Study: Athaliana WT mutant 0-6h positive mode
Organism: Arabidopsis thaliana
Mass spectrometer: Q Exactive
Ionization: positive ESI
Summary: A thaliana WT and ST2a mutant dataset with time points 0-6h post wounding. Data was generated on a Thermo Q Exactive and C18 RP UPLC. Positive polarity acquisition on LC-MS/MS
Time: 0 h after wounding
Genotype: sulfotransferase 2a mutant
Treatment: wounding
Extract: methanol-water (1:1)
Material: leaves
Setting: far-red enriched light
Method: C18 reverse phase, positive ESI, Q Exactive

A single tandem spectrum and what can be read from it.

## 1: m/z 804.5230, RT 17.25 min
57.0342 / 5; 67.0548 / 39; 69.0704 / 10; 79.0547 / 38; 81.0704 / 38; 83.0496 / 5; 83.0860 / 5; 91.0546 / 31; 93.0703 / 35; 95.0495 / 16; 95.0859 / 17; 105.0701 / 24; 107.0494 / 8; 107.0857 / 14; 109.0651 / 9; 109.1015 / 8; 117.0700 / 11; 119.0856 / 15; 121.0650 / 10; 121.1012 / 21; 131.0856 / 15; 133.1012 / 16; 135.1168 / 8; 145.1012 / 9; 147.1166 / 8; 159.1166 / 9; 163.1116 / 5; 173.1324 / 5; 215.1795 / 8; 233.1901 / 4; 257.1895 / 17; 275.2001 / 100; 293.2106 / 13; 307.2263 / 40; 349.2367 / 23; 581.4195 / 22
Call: By mass alone: 159.1166 C12H15+, 147.1166 C11H15+, 145.1012 C11H13+, 135.1168 C10H15+, 133.1012 C10H13+, 131.0856 C10H11+, 121.1012 C9H13+, 121.0650 C8H9O+, 119.0856 C9H11+, 117.0700 C9H9+, 109.1015 C8H13+, 109.0651 C7H9O+, 107.0857 C8H11+, 107.0494 C7H7O+, 105.0701 C8H9+, 95.0859 C7H11+, 95.0495 C6H7O+, 93.0703 C7H9+, 91.0546 C7H7+, 81.0704 C6H9+, 79.0547 C6H7+, 69.0704 C5H9+, 67.0548 C5H7+, 57.0342 C3H5O+. Often a marker: 91.0546 (benzyl or tropylium); isomers are possible.
